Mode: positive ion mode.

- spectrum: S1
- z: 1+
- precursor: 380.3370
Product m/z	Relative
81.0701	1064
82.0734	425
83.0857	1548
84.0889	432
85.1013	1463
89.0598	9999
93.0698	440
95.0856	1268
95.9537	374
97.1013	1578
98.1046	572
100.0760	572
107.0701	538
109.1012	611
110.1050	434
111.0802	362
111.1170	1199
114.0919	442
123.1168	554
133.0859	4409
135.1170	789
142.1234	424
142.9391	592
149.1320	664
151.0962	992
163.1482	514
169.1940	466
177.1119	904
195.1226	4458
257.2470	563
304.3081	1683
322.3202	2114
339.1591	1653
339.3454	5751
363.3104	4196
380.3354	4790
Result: [M+NH4]+ of C20H42O5; a weak lead is 3,6,9,12-Tetraoxatetracosan-1-ol, CCCCCCCCCCCCOCCOCCOCCOCCO or something close to it. Class: Organooxygen compounds. Estimated probability 0.54. RT 747 s.
Chance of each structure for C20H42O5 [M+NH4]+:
3,6,9,12-Tetraoxatetracosan-1-ol, CCCCCCCCCCCCOCCOCCOCCOCCO 0.54
none of these 0.46
Annotated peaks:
81.0701: C6H9+
83.0857: C6H11+
85.1013: C6H13+
93.0698: C7H9+
95.0856: C7H11+
97.1013: C7H13+
107.0701: C4H11O3+
109.1012: C8H13+
111.1170: C8H15+
123.1168: C9H15+
135.1170: C10H15+
149.1320: C11H17+
151.0962: C6H15O4+
163.1482: C12H19+
195.1226: C8H19O5+
363.3104: C20H43O5+
380.3354: C20H46NO5+ precursor

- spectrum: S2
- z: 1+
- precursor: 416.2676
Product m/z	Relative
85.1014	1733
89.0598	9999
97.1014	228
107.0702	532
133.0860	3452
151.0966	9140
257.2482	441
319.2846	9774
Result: [M+NH4]+ of C18H38O7S; a weak lead is 2-[2-(2-dodecoxyethoxy)ethoxy]ethyl hydrogen sulfate, CCCCCCCCCCCCOCCOCCOCCOS(=O)(=O)O or something close to it. Class: Organic sulfuric acids and derivatives. Estimated probability 0.52. RT 733 s.
Chance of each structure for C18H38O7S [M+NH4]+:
2-[2-(2-dodecoxyethoxy)ethoxy]ethyl hydrogen sulfate, CCCCCCCCCCCCOCCOCCOCCOS(=O)(=O)O 0.41
none of these 0.59
Annotated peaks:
85.1014: C6H13+
89.0598: C4H9O2+
107.0702: C4H11O3+
133.0860: C6H13O3+
151.0966: C6H15O4+
257.2482: C16H33O2+
319.2846: C18H39O4+

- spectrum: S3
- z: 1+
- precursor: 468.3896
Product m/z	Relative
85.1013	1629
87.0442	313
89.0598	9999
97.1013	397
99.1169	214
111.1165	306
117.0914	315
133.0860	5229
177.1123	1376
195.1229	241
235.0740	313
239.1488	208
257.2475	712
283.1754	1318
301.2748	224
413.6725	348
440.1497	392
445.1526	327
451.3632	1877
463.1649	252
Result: Ion C24H54NO7+, likely [M+NH4]+ of C24H50O7; structure open. Class: Organooxygen compounds. Estimated probability 0.81. RT 786 s.
Chance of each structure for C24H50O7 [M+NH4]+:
Hexaethylene glycol monododecyl ether, CCCCCCCCCCCCOCCOCCOCCOCCOCCOCCO 0.38
CCCCCCCCCCC(C)OCCOCCOCCOCCOCCOCCO (in silico) 0.05
none of these 0.57
Annotated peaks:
85.1013: C6H13+
257.2475: C16H33O2+
283.1754: C12H27O7+
451.3632: C24H51O7+

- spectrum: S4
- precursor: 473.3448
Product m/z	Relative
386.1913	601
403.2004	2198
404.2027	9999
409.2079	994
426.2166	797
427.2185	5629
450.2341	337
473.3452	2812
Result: Tentative composition C24H50NaO7+. Another ion of the same compound would help confirm this. Much of the strong signal is not assigned to this ion. RT 787 s.

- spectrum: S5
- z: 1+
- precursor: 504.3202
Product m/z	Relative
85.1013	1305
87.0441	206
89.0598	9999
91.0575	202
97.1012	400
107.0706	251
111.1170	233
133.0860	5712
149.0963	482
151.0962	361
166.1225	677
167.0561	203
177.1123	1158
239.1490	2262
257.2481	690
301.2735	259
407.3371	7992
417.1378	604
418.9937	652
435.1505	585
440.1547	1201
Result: [M+NH4]+ of C22H46O9S; probably C12-alkyl-5-ethoxy-sulfate, CCCCCCCCCCCCOCCOCCOCCOCCOCCOS(=O)(=O)O or a near isomer. Class: Organic sulfuric acids and derivatives. Estimated probability 0.73. RT 764 s.
Chance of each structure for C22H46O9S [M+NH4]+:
C12-alkyl-5-ethoxy-sulfate, CCCCCCCCCCCCOCCOCCOCCOCCOCCOS(=O)(=O)O 0.73
none of these 0.27
Annotated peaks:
85.1013: C6H13+
89.0598: C4H9O2+
97.1012: C7H13+
133.0860: C6H13O3+
149.0963: C10H13O+
166.1225: C10H16NO+
177.1123: C8H17O4+
239.1490: C10H23O6+
257.2481: C16H33O2+
407.3371: C22H47O6+

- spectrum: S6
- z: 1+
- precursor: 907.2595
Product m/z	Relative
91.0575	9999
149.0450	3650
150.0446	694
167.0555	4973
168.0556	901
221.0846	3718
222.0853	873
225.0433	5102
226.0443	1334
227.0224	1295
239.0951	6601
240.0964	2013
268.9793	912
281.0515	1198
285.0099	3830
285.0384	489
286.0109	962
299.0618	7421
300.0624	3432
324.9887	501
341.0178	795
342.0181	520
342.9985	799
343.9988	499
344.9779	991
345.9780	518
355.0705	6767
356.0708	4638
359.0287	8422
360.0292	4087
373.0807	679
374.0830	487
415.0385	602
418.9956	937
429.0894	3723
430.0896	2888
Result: Low-mass fragments fit 168.0556 C10H6N3+, 149.0450 C5H9O5+. RT 747 s.

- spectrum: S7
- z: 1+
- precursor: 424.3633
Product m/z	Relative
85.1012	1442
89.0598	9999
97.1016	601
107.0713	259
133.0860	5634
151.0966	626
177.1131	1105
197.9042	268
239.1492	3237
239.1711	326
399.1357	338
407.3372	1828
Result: [M+NH4]+ of C22H46O6; probably Laureth-5, CCCCCCCCCCCCOCCOCCOCCOCCOCCO or a near isomer. Class: Organooxygen compounds. Estimated probability 0.81. RT 765 s.
Chance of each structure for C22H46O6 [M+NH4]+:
Laureth-5, CCCCCCCCCCCCOCCOCCOCCOCCOCCO 0.81
none of these 0.19
Annotated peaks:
85.1012: C6H13+
97.1016: C7H13+
151.0966: C6H15O4+
239.1492: C10H23O6+
407.3372: C22H47O6+

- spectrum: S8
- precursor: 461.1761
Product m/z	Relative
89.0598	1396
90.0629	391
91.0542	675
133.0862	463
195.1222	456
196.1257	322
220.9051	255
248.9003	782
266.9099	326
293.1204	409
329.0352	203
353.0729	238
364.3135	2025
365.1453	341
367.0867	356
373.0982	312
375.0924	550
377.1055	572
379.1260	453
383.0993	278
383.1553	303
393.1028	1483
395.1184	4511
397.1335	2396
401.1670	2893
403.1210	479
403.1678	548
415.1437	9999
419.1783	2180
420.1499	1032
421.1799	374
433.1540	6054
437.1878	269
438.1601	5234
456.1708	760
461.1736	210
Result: Low-mass fragments fit 91.0542 C7H7+, 89.0598 C4H9O2+. RT 789 s.

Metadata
Source given for the study: environmental samples
MS platform: Q Exactive
Study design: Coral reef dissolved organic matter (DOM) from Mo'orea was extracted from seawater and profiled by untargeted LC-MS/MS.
Method: Q Exactive LC-MS/MS, PPL extract
Material: seawater DOM (PPL extract)
Setting: coral reef, Mo'orea
Project: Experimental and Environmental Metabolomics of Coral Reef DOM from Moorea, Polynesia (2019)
